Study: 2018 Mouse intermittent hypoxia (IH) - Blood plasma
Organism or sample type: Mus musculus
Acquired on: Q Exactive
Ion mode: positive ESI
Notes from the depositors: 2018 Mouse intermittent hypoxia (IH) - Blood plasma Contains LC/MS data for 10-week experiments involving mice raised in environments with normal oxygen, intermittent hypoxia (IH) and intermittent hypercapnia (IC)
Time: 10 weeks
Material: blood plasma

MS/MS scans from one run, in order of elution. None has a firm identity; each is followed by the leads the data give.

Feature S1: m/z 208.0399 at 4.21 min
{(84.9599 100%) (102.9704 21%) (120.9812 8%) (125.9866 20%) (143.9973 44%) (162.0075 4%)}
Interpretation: Reads as calcium adduct ion (CaC7H10N3O2+). (p = 0.80)

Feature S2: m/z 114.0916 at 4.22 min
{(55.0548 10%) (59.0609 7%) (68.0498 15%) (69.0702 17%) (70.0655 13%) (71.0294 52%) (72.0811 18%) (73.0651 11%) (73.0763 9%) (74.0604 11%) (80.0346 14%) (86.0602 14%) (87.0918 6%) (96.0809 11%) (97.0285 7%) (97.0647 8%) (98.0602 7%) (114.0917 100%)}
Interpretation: C6H12NO+; most likely C6H11NO as [M+H]+. No structure assigned. (p = 0.75).
Peaks:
  m/z 55.0548 C4H7+
  m/z 68.0498 C4H6N+
  m/z 69.0702 C5H9+
  m/z 70.0655 C4H8N+
  m/z 72.0811 C4H10N+
  m/z 73.0651 C4H9O+
  m/z 74.0604 C3H8NO+
  m/z 86.0602 C4H8NO+
  m/z 96.0809 C6H10N+
  m/z 97.0647 C6H9O+
  m/z 98.0602 C5H8NO+
  m/z 114.0917 C6H12NO+ precursor

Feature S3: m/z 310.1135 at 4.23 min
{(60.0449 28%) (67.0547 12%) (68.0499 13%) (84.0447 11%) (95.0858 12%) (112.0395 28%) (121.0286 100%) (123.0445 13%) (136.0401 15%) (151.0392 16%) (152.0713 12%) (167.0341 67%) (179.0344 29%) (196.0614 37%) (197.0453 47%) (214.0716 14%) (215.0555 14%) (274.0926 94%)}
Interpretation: [M+H]+ of C11H19NO9; a weak lead is N-acetylneuraminate, CC(=O)NC1C(O)CC(O)(C(=O)O)OC1C(O)C(O)CO or something close to it. Class: Organooxygen compounds. (p = 0.64).
Peaks:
  m/z 60.0449 C2H6NO+
  m/z 67.0547 C5H7+
  m/z 68.0499 C4H6N+
  m/z 84.0447 C4H6NO+
  m/z 95.0858 C7H11+
  m/z 112.0395 C5H6NO2+
  m/z 121.0286 C7H5O2+
  m/z 123.0445 C7H7O2+
  m/z 136.0401 C7H6NO2+
  m/z 151.0392 C8H7O3+
  m/z 152.0713 C8H10NO2+
  m/z 167.0341 C8H7O4+
  m/z 179.0344 C9H7O4+
  m/z 196.0614 C9H10NO4+
  m/z 197.0453 C9H9O5+
  m/z 214.0716 C9H12NO5+
  m/z 215.0555 C9H11O6+
  m/z 274.0926 C11H16NO7+
Candidates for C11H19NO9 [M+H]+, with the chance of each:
  N-acetylneuraminate, CC(=O)NC1C(O)CC(O)(C(=O)O)OC1C(O)C(O)CO (39%)
  Aceneuramic acid, CC(=O)NC(C(O)CC(=O)C(=O)O)C(O)C(O)C(O)CO (21%)
  CC(=O)NC1C(O)CC(O)(C(=O)O)OC(CO)C(O)C1O (6%)
  CC(=O)NC(C(O)C(O)CO)C1OC(O)(C(=O)O)CC1O (5%)
  CC(=O)NC1C(O)CC(O)(C(=O)O)OC(C(O)CO)C1O (5%)
  not listed (24%)

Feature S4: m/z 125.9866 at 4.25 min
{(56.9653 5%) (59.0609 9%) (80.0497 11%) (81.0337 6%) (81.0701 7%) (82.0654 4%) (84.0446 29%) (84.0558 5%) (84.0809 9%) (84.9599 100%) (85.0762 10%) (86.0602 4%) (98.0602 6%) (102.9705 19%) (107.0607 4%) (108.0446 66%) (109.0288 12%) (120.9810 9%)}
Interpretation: No annotation.

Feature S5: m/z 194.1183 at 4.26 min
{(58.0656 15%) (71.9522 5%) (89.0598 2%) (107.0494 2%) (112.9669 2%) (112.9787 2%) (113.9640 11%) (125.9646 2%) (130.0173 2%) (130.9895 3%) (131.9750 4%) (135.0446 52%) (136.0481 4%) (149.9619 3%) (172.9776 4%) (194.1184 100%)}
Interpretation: Ion formula C11H16NO2+; adduct and structure open. A better scan would help confirm this. (p = 0.96).
Peaks:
  m/z 58.0656 C3H8N+
  m/z 107.0494 C7H7O+
  m/z 135.0446 C8H7O2+
  m/z 194.1184 C11H16NO2+ precursor

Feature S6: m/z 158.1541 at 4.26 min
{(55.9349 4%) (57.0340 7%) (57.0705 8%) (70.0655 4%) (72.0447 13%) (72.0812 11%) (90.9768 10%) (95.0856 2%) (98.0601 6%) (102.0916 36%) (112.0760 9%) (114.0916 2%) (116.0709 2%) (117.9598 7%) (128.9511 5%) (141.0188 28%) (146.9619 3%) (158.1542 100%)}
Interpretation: C9H20NO+; most likely C9H19NO as [M+H]+. No structure assigned. (p = 0.90).
Peaks:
  m/z 57.0340 C3H5O+
  m/z 57.0705 C4H9+
  m/z 70.0655 C4H8N+
  m/z 72.0447 C3H6NO+
  m/z 72.0812 C4H10N+
  m/z 95.0856 C7H11+
  m/z 102.0916 C5H12NO+
  m/z 114.0916 C6H12NO+
  m/z 158.1542 C9H20NO+ precursor

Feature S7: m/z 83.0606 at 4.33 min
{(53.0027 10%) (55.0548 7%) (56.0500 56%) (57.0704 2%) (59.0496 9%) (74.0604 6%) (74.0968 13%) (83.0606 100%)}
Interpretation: C4H7N2+; most likely C4H6N2 as [M+H]+. No structure assigned. (p = 0.89).
Peaks:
  m/z 56.0500 C3H6N+
  m/z 83.0606 C4H7N2+ precursor
Candidates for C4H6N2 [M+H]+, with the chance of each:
  Fomepizole, Cc1cn[nH]c1 (42%)
  4-methylimidazole, Cc1cnc[nH]1 (8%)
  not listed (50%)

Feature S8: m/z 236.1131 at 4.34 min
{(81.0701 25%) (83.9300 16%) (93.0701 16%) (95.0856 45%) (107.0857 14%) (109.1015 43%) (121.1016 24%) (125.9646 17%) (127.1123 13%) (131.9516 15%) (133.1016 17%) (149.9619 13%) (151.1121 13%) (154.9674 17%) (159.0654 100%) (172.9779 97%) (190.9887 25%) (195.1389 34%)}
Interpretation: Best ion formula, uncertain: C9H18NO6+.

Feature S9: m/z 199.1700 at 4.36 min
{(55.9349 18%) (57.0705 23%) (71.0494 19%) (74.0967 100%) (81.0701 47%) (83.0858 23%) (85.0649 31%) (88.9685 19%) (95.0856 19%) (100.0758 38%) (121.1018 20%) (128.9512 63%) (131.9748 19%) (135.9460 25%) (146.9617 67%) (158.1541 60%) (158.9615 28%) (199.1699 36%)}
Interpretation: Ion formula C12H23O2+; adduct and structure open. Much of the strong signal is not assigned to this ion.

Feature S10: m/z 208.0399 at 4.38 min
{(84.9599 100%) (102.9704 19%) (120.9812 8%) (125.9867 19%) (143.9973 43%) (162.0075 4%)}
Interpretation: Reads as calcium adduct ion (CaC7H10N3O2+). (p = 0.80)

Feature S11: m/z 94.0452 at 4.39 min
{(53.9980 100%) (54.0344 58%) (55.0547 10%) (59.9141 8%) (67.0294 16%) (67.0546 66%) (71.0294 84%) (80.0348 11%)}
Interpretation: Unknown.

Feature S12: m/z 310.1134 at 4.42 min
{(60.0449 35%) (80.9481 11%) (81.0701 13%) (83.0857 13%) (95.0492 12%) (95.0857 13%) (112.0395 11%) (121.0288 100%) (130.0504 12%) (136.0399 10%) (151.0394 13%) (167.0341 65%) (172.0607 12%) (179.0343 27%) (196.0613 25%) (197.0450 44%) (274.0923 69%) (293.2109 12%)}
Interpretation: Likely N-acetylneuraminate, CC(=O)NC1C(O)CC(O)(C(=O)O)OC1C(O)C(O)CO or a close isomer (C11H19NO9, [M+H]+). Class: Organooxygen compounds. (p = 0.81).
Peaks:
  m/z 60.0449 C2H6NO+
  m/z 81.0701 C6H9+
  m/z 83.0857 C6H11+
  m/z 95.0492 C6H7O+
  m/z 95.0857 C7H11+
  m/z 112.0395 C5H6NO2+
  m/z 121.0288 C7H5O2+
  m/z 130.0504 C5H8NO3+
  m/z 136.0399 C7H6NO2+
  m/z 151.0394 C8H7O3+
  m/z 167.0341 C8H7O4+
  m/z 172.0607 C7H10NO4+
  m/z 179.0343 C9H7O4+
  m/z 196.0613 C9H10NO4+
  m/z 197.0450 C9H9O5+
  m/z 274.0923 C11H16NO7+
Candidates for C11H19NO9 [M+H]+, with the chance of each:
  N-acetylneuraminate, CC(=O)NC1C(O)CC(O)(C(=O)O)OC1C(O)C(O)CO (35%)
  Aceneuramic acid, CC(=O)NC(C(O)CC(=O)C(=O)O)C(O)C(O)C(O)CO (6%)
  CC(=O)NC1C(O)CC(O)(C(=O)O)OC(CO)C(O)C1O (5%)
  not listed (54%)

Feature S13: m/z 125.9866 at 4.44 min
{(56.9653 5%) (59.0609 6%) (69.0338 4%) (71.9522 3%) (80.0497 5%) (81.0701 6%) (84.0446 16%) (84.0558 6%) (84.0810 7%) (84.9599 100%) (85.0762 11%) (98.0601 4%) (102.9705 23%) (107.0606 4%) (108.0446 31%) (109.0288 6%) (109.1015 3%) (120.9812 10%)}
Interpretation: Reads as calcium adduct ion (CaC3H4NO2+). (p = 0.65)

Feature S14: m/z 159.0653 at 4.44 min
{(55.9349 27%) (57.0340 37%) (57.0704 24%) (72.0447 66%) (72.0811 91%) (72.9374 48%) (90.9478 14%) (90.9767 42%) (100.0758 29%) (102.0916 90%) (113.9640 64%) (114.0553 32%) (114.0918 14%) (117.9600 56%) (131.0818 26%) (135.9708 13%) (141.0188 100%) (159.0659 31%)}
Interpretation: Best ion formula, uncertain: C7H11O4+. May be an in-source fragment. Much of the strong signal is not assigned to this ion.

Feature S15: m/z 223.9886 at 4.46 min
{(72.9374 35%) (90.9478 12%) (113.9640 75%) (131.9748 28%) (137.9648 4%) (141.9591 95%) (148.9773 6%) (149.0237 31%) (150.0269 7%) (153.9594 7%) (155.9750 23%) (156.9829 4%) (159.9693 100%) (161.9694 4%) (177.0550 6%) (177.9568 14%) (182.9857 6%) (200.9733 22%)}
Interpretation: Reads as inorganic or metal-containing ion. (p = 0.80)

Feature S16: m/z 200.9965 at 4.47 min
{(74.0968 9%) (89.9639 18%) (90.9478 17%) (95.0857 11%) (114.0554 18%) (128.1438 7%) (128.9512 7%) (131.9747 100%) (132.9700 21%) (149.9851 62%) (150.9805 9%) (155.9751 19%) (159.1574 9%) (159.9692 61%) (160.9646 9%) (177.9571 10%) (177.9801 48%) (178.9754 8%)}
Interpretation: Reads as inorganic or metal-containing ion. (p = 0.80)

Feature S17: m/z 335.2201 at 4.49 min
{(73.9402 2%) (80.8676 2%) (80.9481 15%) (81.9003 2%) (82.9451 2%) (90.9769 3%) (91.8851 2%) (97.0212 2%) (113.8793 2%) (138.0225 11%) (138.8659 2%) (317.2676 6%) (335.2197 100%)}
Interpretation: Best ion formula, uncertain: C18H32NaO4+. This ion alone may not settle the call.

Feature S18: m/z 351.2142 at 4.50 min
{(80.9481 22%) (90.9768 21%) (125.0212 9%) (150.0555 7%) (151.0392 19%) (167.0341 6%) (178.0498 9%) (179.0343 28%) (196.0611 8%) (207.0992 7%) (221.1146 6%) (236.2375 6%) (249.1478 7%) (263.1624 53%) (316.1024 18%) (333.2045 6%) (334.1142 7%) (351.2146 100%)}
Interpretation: Best ion formula, uncertain: C18H32NaO5+.

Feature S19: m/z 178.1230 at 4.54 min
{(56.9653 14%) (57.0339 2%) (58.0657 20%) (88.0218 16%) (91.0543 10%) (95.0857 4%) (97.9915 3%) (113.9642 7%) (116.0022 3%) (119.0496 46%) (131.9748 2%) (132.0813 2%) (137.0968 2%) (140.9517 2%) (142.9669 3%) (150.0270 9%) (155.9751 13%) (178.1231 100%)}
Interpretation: Best ion formula, uncertain: C11H16NO+. (p = 0.71).
Peaks:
  m/z 57.0339 C3H5O+
  m/z 58.0657 C3H8N+
  m/z 91.0543 C7H7+
  m/z 95.0857 C7H11+
  m/z 119.0496 C8H7O+
  m/z 132.0813 C9H10N+
  m/z 137.0968 C9H13O+
  m/z 178.1231 C11H16NO+ precursor
Candidates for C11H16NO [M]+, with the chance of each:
  trimethyl(phenacyl)azanium, C[N+](C)(C)CC(=O)c1ccccc1 (10%)
  (2-formylphenyl)methyl-trimethylazanium, C[N+](C)(C)Cc1ccccc1C=O (7%)
  (3-formylphenyl)methyl-trimethylazanium, C[N+](C)(C)Cc1cccc(C=O)c1 (6%)
  (4-formylphenyl)methyl-trimethylazanium, C[N+](C)(C)Cc1ccc(C=O)cc1 (5%)
  not listed (72%)

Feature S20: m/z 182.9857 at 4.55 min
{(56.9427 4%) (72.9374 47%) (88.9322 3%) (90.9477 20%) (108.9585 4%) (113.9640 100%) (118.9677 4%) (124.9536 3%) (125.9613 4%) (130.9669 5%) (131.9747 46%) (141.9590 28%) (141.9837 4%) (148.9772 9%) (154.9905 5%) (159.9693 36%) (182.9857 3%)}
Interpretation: Reads as inorganic or metal-containing ion. (p = 0.80)

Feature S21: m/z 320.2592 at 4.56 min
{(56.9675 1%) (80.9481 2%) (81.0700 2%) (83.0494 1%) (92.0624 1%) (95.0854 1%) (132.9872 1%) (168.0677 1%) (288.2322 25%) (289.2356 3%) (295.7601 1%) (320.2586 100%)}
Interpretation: C20H34NO2+; most likely C20H33NO2 as [M+H]+. No structure assigned. (p = 0.89).
Peaks:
  m/z 81.0700 C6H9+
  m/z 83.0494 C5H7O+
  m/z 95.0854 C7H11+
  m/z 288.2322 C19H30NO+
  m/z 320.2586 C20H34NO2+ precursor
Candidates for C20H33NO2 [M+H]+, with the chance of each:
  COC1CC2C3C(C)CC4NC(=O)CCC4(C)C3CCC2(C)C1 (19%)
  COC1CCC2C3CCC4N(C)C(=O)CCC4(C)C3CCC12C (16%)
  COC1CC2C3CCC4N(C)C(=O)CCC4(C)C3CCC2(C)C1 (13%)
  methyl 4-(dodecylamino)benzoate, CCCCCCCCCCCCNc1ccc(C(=O)OC)cc1 (10%)
  not listed (42%)

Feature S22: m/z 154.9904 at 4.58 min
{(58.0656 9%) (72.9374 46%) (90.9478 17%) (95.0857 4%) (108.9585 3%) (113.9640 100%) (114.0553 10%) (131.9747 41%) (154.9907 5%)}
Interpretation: Reads as inorganic or metal-containing ion. (p = 0.80)

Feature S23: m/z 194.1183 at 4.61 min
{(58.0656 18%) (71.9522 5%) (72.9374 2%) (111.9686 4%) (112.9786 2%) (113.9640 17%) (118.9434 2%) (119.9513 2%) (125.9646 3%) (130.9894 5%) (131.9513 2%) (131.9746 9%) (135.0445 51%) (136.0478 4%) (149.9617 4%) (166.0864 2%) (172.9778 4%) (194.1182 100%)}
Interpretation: Tentatively (4-carboxyphenyl)methyl-trimethylazanium, C[N+](C)(C)Cc1ccc(C(=O)O)cc1 (C11H16NO2, [M]+). (p = 0.59).
Peaks:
  m/z 58.0656 C3H8N+
  m/z 135.0445 C8H7O2+
  m/z 194.1182 C11H16NO2+ precursor
Candidates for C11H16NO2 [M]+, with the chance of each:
  (4-carboxyphenyl)methyl-trimethylazanium, C[N+](C)(C)Cc1ccc(C(=O)O)cc1 (59%)
  not listed (41%)

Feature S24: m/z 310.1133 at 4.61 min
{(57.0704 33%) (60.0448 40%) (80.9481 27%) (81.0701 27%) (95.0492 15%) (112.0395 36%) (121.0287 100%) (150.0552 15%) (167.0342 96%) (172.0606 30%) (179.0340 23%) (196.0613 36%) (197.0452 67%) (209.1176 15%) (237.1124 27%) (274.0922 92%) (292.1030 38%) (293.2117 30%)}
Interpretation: [M+H]+ of C11H19NO9; a weak lead is N-acetylneuraminate, CC(=O)NC1C(O)CC(O)(C(=O)O)OC1C(O)C(O)CO or something close to it. Class: Organooxygen compounds. (p = 0.64).
Peaks:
  m/z 57.0704 C4H9+
  m/z 60.0448 C2H6NO+
  m/z 81.0701 C6H9+
  m/z 95.0492 C6H7O+
  m/z 112.0395 C5H6NO2+
  m/z 121.0287 C7H5O2+
  m/z 150.0552 C8H8NO2+
  m/z 167.0342 C8H7O4+
  m/z 172.0606 C7H10NO4+
  m/z 179.0340 C9H7O4+
  m/z 196.0613 C9H10NO4+
  m/z 197.0452 C9H9O5+
  m/z 274.0922 C11H16NO7+
  m/z 292.1030 C11H18NO8+
Candidates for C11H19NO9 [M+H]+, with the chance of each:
  N-acetylneuraminate, CC(=O)NC1C(O)CC(O)(C(=O)O)OC1C(O)C(O)CO (39%)
  Aceneuramic acid, CC(=O)NC(C(O)CC(=O)C(=O)O)C(O)C(O)C(O)CO (21%)
  CC(=O)NC1C(O)CC(O)(C(=O)O)OC(CO)C(O)C1O (6%)
  CC(=O)NC(C(O)C(O)CO)C1OC(O)(C(=O)O)CC1O (5%)
  CC(=O)NC1C(O)CC(O)(C(=O)O)OC(C(O)CO)C1O (5%)
  not listed (24%)

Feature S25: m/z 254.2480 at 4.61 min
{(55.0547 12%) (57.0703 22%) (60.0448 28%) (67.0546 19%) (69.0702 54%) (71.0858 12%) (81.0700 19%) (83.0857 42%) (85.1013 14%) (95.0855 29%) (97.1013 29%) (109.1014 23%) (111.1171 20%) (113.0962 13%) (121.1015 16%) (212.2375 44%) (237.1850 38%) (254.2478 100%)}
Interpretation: C16H32NO+; most likely C16H31NO as [M+H]+. No structure assigned. (p = 0.84).
Peaks:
  m/z 55.0547 C4H7+
  m/z 57.0703 C4H9+
  m/z 60.0448 C2H6NO+
  m/z 67.0546 C5H7+
  m/z 69.0702 C5H9+
  m/z 71.0858 C5H11+
  m/z 81.0700 C6H9+
  m/z 83.0857 C6H11+
  m/z 85.1013 C6H13+
  m/z 95.0855 C7H11+
  m/z 97.1013 C7H13+
  m/z 109.1014 C8H13+
  m/z 111.1171 C8H15+
  m/z 113.0962 C7H13O+
  m/z 121.1015 C9H13+
  m/z 212.2375 C14H30N+
  m/z 254.2478 C16H32NO+ precursor
Candidates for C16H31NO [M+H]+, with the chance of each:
  N-[(E)-tetradec-2-enyl]acetamide, CCCCCCCCCCCC=CCNC(C)=O (21%)
  not listed (79%)
